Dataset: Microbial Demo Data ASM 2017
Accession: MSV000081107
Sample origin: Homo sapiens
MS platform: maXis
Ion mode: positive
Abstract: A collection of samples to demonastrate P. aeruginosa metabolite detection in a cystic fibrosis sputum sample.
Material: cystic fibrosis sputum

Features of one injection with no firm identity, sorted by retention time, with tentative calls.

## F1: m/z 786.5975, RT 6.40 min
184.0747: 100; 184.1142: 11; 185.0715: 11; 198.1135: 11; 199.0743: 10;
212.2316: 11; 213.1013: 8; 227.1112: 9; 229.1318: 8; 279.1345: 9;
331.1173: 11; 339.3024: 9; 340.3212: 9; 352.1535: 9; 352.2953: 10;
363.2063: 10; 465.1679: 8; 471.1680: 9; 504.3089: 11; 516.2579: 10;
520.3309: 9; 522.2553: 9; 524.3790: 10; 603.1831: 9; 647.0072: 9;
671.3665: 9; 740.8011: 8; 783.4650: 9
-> Tentative composition C44H85NO8P+.

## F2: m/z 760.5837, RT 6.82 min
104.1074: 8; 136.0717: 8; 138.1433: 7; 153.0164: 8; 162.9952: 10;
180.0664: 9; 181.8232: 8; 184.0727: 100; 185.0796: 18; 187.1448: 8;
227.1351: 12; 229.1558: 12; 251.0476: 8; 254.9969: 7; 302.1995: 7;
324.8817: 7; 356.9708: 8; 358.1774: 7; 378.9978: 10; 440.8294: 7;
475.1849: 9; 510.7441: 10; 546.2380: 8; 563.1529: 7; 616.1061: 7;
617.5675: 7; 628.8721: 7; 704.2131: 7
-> Ion C42H83NO8P+, likely [M+H]+ of C42H82NO8P; structure open. Likely class: Glycerophospholipids.
Fragment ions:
- 104.1074: C5H14NO+
- 180.0664: C9H10NO3+
- 251.0476: C12H12O4P+
- 358.1774: C17H29NO5P+

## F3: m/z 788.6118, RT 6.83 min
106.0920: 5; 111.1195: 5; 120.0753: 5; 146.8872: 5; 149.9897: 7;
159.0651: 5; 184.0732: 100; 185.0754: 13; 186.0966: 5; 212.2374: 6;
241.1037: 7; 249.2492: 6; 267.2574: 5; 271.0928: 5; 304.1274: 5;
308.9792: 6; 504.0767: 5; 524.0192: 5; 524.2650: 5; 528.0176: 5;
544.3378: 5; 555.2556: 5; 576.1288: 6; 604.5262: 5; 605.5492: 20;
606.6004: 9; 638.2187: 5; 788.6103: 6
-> Probably PC 36:1, C44H86NO8P, as [M+H]+.
Fragment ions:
- 159.0651: C7H11O4+
- 212.2374: C14H30N+
- 605.5492: C39H73O4+
- 788.6103: C44H87NO8P+ (precursor)

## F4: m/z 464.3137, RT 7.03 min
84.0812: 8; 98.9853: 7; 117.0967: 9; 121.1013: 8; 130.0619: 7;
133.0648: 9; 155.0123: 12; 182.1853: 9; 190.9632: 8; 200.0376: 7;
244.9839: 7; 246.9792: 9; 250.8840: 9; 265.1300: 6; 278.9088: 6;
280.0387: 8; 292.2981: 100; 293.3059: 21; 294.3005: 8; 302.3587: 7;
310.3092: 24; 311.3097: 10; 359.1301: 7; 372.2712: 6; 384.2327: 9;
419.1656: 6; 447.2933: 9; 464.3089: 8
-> The ion is C23H47NO6P+.

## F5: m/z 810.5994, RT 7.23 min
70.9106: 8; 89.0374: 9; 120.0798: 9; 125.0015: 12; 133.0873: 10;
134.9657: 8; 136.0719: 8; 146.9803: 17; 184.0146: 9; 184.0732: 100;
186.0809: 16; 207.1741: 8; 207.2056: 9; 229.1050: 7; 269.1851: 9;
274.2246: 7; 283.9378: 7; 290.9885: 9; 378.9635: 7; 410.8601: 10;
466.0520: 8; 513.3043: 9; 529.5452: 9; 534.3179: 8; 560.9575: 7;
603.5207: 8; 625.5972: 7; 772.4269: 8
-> Ion C46H85NO8P+, likely [M+H]+ of C46H84NO8P; structure open.
Fragment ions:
- 120.0798: C8H10N+
- 207.1741: C14H23O+
- 534.3179: C26H49NO8P+

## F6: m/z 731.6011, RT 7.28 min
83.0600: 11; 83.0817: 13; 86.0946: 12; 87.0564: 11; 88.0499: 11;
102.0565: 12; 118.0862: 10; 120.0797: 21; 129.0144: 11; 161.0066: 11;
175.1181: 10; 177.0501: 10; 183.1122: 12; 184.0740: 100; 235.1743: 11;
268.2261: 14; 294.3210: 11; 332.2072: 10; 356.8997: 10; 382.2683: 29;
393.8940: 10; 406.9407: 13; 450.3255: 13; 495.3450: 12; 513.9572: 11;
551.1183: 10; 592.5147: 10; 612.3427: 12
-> Tentative composition C41H84N2O6P+.

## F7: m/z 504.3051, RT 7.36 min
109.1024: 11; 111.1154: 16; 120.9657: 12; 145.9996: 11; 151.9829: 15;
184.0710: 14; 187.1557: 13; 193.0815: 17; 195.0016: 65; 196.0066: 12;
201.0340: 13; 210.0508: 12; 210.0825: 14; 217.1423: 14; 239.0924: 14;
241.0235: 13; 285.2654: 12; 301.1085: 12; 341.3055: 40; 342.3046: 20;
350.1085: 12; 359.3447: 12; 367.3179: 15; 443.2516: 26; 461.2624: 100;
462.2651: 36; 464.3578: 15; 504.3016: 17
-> The ion is C23H48NNaO7P+.

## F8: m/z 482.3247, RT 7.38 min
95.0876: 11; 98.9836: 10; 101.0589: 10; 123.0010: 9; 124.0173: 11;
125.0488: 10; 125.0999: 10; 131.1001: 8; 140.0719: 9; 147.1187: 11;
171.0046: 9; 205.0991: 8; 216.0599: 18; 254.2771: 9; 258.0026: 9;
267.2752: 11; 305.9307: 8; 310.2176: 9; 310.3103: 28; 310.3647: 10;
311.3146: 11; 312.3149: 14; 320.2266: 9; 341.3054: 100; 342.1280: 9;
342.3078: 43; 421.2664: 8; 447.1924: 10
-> A weak lead: LPE 18:0, C23H48NO7P, [M+H]+. Another ion of the same compound would help confirm this.
Fragment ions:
- 98.9836: H4O4P+
- 101.0589: C5H9O2+
- 171.0046: C3H8O6P+
- 205.0991: C9H18O3P+
- 310.3103: C20H40NO+
- 341.3054: C21H41O3+

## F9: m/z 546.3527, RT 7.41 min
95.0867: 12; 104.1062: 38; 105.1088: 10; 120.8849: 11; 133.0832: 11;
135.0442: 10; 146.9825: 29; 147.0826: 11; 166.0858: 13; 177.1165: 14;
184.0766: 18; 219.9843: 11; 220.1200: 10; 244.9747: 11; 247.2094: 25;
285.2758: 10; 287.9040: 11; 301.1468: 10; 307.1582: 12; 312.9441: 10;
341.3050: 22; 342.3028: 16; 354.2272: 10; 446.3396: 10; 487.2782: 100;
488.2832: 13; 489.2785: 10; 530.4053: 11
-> A weak lead: LPC 18:0, C26H54NO7P, [M+Na]+.

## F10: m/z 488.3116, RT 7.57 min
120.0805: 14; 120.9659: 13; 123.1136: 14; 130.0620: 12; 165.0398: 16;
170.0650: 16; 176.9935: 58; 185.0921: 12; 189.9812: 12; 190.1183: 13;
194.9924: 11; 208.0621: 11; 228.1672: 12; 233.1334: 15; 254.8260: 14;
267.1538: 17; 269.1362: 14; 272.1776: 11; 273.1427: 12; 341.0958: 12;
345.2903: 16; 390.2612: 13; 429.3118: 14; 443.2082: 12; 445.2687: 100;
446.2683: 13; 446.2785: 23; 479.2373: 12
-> A weak lead: LPE O-18:1, C23H48NO6P, [M+Na]+.

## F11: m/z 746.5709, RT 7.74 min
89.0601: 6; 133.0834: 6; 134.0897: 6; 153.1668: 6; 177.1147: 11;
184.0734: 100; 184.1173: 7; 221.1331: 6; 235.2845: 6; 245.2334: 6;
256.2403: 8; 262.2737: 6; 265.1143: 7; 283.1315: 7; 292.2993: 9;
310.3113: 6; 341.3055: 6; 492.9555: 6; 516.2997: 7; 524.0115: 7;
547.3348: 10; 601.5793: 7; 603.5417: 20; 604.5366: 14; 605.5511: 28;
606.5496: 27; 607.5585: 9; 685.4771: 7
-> Tentative composition C41H81NO8P+.
Fragment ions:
- 221.1331: C17H17+
- 283.1315: C11H24O6P+
- 292.2993: C20H38N+
- 310.3113: C20H40NO+
- 341.3055: C21H41O3+
- 605.5511: C39H73O4+

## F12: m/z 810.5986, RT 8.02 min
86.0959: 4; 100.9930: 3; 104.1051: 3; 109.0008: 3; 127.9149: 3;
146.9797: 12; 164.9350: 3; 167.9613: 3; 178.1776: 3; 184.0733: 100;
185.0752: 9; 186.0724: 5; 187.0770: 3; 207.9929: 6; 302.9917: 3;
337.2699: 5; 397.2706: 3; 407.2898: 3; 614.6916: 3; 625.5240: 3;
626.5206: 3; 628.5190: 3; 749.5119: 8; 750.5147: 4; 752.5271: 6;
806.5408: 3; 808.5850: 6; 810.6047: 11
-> Ion C46H85NO8P+, likely [M+H]+ of C46H84NO8P; structure open.

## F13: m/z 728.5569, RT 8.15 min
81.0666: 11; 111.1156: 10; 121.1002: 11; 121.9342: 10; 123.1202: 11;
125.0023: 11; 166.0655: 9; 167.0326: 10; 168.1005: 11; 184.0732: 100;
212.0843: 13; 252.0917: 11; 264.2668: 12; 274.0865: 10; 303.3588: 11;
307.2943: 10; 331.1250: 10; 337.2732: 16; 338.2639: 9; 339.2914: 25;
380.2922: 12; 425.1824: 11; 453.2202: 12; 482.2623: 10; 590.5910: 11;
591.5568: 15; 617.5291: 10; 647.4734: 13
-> Tentative composition C41H79NO7P+.
Fragment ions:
- 121.1002: C9H13+
- 166.0655: C12H8N+
- 252.0917: C13H17O3P+•
- 337.2732: C21H37O3+
- 339.2914: C24H37N+•
- 380.2922: C19H43NO4P+

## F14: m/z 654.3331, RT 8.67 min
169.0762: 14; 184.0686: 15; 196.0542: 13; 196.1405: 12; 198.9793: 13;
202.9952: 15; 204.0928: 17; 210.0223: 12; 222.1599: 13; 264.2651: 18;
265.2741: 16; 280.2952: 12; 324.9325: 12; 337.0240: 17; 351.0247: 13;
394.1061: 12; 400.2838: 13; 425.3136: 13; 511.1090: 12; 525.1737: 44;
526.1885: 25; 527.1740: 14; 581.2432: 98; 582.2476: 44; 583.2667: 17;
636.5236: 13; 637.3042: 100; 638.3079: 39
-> Tentative composition C33H54NO8P2+. This spectrum alone may not be enough to confirm it.

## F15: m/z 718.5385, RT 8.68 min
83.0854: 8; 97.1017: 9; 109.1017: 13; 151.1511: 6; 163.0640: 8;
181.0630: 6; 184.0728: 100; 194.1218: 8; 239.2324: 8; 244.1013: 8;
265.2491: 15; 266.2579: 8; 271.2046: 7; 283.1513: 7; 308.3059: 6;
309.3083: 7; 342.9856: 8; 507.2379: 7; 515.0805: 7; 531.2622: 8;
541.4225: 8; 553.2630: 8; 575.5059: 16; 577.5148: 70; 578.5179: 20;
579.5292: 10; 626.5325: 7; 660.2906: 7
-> The ion is C39H77NO8P+.

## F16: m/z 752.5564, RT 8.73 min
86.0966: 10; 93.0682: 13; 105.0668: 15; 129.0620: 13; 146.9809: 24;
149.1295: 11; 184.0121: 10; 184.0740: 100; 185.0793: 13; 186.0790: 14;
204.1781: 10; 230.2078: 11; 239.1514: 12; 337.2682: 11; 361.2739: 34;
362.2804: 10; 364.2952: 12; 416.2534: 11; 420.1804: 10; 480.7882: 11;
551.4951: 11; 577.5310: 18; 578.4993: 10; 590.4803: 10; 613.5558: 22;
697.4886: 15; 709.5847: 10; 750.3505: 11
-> Tentative composition C43H79NO7P+.

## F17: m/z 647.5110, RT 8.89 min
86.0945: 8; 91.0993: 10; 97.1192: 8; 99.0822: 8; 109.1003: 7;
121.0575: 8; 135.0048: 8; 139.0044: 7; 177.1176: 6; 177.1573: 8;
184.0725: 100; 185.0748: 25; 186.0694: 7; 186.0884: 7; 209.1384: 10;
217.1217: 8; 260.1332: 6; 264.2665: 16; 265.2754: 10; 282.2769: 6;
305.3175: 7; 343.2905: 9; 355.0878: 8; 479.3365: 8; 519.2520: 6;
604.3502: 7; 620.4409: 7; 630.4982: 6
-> Probably SM 30:1;O2, C35H71N2O6P, as [M+H]+.
Fragment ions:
- 109.1003: C8H13+
- 186.0884: C5H17NO4P+
- 217.1217: C14H17O2+

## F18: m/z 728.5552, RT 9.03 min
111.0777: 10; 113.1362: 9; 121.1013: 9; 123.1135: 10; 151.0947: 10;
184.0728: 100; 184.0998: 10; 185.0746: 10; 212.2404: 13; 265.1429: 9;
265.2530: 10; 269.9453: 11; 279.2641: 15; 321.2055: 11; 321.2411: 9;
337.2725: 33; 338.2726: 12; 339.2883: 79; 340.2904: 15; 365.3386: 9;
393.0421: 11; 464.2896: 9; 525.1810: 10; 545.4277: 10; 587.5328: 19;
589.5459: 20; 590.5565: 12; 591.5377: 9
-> Tentative composition C41H79NO7P+.

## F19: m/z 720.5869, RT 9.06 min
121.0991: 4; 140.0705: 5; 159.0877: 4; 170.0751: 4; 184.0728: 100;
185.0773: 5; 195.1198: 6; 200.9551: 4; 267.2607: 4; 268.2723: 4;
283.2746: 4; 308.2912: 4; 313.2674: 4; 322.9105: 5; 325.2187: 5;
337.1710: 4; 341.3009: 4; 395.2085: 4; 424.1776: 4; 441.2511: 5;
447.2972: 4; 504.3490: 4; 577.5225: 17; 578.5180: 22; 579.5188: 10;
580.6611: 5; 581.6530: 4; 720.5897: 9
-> Probably PC O-32:0, C40H82NO7P, as [M+H]+.
Fragment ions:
- 140.0705: C7H10NO2+
- 720.5897: C40H83NO7P+ (precursor)
